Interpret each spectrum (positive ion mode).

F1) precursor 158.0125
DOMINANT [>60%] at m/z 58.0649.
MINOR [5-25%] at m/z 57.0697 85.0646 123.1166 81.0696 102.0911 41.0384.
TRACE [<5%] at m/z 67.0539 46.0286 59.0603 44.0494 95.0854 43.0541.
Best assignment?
By mass alone: 41.0384 C3H5+. Formula: undetermined. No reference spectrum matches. The spectrum may be mixed. It comes off at 505 s. Energy setting: 35.

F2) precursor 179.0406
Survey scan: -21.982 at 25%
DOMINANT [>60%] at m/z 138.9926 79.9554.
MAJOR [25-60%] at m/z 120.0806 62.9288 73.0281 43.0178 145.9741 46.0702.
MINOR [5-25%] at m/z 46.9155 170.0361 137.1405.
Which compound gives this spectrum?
By mass alone: 73.0281 C3H5O2+. Formula: undetermined. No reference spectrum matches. It comes off at 526 s. Energy setting: 35.

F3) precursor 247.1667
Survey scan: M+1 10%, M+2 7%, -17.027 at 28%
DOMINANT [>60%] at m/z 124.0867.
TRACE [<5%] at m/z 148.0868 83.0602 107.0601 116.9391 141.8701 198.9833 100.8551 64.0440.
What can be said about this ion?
Ion formula probably C12H19N6+. It comes off at 508 s. Energy setting: 35.
Peaks: 83.0602 C4H7N2+ (loss of C8H12N4) | 124.0867 C6H10N3+ (loss of C6H9N3) | 148.0868 C8H10N3+ (loss of C4H9N3)

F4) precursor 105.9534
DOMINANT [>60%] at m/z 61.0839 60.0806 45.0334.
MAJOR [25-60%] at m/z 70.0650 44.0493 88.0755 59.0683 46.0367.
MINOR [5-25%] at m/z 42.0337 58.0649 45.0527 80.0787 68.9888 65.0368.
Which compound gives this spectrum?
Formula: undetermined. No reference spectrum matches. The spectrum may be mixed. It comes off at 525 s. Energy setting: 35.

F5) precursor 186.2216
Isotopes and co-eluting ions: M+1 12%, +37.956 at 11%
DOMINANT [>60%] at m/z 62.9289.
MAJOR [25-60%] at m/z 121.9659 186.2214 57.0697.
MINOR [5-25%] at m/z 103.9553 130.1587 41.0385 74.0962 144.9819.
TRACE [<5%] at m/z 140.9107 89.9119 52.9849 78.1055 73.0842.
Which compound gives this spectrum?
Composition C12H28N+; not identified further. This scan alone may not settle the call. Some main peaks are unassigned, so the spectrum may be mixed. It comes off at 526 s. Energy setting: 35.

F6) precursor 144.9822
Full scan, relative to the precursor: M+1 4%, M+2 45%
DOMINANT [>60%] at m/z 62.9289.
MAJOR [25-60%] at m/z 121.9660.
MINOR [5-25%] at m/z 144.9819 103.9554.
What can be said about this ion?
Likely inorganic or metal-containing ion. It comes off at 527 s. Energy setting: 35.

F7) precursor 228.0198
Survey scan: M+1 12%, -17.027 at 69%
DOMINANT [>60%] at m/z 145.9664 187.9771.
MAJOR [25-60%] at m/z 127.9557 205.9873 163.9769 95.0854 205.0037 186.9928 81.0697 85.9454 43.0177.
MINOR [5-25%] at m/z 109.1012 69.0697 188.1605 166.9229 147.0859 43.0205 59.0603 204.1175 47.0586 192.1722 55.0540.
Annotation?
Likely inorganic or metal-containing ion. This scan alone may not settle the call. It comes off at 528 s. Energy setting: 35.

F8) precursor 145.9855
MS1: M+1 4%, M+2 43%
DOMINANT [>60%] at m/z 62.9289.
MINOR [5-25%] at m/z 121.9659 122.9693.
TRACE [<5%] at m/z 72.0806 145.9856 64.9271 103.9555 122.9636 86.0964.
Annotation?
Likely inorganic or metal-containing ion. It comes off at 528 s. Energy setting: 35.

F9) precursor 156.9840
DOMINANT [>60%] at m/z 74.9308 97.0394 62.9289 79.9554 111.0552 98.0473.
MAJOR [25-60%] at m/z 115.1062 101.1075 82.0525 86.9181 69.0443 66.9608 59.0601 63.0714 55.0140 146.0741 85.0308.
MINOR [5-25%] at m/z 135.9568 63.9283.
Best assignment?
Formula: undetermined. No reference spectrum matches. It comes off at 527 s. Energy setting: 35.

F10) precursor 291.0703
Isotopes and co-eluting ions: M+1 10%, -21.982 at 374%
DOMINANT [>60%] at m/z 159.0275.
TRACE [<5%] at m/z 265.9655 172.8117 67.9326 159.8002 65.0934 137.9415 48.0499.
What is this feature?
Tentatively Inosine, O=c1nc[nH]c2c1ncn2C1OC(CO)C(O)C1O (C10H12N4O5, [M+Na]+). It comes off at 511 s. Energy setting: 35.
Peaks: 159.0275 C5H4N4NaO+ (loss of C5H8O4)
Chance of each structure for C10H12N4O5 [M+Na]+: Inosine, O=c1nc[nH]c2c1ncn2C1OC(CO)C(O)C1O (54%) | not listed (46%)

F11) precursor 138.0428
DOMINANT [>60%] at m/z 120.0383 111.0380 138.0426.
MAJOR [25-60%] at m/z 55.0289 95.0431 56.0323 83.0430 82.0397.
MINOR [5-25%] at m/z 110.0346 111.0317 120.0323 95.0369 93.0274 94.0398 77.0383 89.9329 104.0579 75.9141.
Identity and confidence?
By mass alone: 94.0398 C4H4N3+, 82.0397 C3H4N3+, 77.0383 C6H5+, 55.0289 C2H3N2+. Formula: undetermined. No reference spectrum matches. The spectrum may be mixed. It comes off at 514 s. Energy setting: 35.

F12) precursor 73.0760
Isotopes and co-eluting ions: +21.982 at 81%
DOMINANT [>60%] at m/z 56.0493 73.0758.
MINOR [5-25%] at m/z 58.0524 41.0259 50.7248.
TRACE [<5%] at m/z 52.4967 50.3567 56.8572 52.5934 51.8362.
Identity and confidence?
Likely formula C3H8N2 ([M+H]+, ion C3H9N2+). It comes off at 512 s. Energy setting: 35.
Peaks: 56.0493 C3H6N+ (loss of NH3) | 73.0758 C3H9N2+ precursor

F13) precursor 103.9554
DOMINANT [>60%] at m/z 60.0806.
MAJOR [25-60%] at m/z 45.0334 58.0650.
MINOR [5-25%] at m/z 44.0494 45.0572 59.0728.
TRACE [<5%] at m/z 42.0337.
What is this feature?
Formula: undetermined. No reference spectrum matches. The spectrum may be mixed. It comes off at 527 s. Energy setting: 35.

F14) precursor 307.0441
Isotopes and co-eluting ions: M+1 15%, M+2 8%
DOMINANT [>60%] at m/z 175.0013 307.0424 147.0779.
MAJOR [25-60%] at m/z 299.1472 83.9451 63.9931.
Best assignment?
Tentatively Inosine, O=c1nc[nH]c2c1ncn2C1OC(CO)C(O)C1O (C10H12N4O5, [M+K]+). This ion alone may not settle the call. It comes off at 513 s. Energy setting: 35.
Peaks: 147.0779 C8H9N3+• | 175.0013 C5H4KN4O+ (loss of C5H8O4) | 307.0424 C10H12KN4O5+ precursor

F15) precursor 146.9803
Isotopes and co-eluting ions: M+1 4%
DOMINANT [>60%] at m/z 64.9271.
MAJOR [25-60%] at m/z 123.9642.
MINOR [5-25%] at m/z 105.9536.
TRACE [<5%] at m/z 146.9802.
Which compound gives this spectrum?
Likely inorganic or metal-containing ion. It comes off at 528 s. Energy setting: 35.

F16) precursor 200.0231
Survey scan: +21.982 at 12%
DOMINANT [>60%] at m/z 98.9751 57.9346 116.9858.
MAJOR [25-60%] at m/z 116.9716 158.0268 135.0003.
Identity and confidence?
Likely inorganic or metal-containing ion. It comes off at 505 s. Energy setting: 35.

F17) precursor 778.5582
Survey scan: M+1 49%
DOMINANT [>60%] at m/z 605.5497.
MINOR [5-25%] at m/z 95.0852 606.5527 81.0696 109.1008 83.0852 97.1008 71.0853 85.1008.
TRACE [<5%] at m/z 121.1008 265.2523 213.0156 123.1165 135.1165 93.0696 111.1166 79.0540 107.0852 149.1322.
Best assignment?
Ion formula probably C41H81NO10P+. It comes off at 513 s. Energy setting: 35.
Peaks: 71.0853 C5H11+ | 81.0696 C6H9+ | 83.0852 C6H11+ | 85.1008 C6H13+ | 95.0852 C7H11+ | 97.1008 C7H13+ | 109.1008 C8H13+ | 121.1008 C9H13+ | 265.2523 C18H33O+ | 605.5497 C39H73O4+ (loss of C2H8NO6P)

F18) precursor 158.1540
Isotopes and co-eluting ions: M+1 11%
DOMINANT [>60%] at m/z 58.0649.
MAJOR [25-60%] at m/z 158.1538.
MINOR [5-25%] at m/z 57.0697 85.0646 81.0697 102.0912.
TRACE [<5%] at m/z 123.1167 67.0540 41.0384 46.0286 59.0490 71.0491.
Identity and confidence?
Tentatively 2,2,6,6-Tetramethyl-4-piperidinol, CC1(C)CC(O)CC(C)(C)N1 or a related isomer (C9H19NO, [M+H]+). It comes off at 506 s. Energy setting: 35.
Peaks: 41.0384 C3H5+ (loss of C6H15NO) | 57.0697 C4H9+ (loss of C5H11NO) | 58.0649 C3H8N+ (loss of C6H12O) | 67.0540 C5H7+ (loss of C4H13NO) | 81.0697 C6H9+ (loss of C3H11NO) | 85.0646 C5H9O+ (loss of C4H11N) | 102.0912 C5H12NO+ (loss of C4H8) | 123.1167 C9H15+ (loss of H2O + NH3) | 158.1538 C9H20NO+ precursor
Chance of each structure for C9H19NO [M+H]+: 2,2,6,6-Tetramethyl-4-piperidinol, CC1(C)CC(O)CC(C)(C)N1 (44%) | not listed (56%)

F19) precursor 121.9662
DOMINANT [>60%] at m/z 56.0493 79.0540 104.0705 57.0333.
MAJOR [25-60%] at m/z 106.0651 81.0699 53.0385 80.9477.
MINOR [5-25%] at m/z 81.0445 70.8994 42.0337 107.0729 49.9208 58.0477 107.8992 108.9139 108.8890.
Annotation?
Formula: undetermined. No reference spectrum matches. The spectrum may be mixed. It comes off at 529 s. Energy setting: 35.

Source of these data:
Species: Homo sapiens
Mass spectrometer: Thermo Orbitrap Fusion Lumos Tribrid
Health: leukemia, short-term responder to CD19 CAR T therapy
Material: CAR-T cells
Method: HILIC positive mode
Treatment: rapamycin (mTOR inhibitor)
Run details: outcome: Short term responders
Study: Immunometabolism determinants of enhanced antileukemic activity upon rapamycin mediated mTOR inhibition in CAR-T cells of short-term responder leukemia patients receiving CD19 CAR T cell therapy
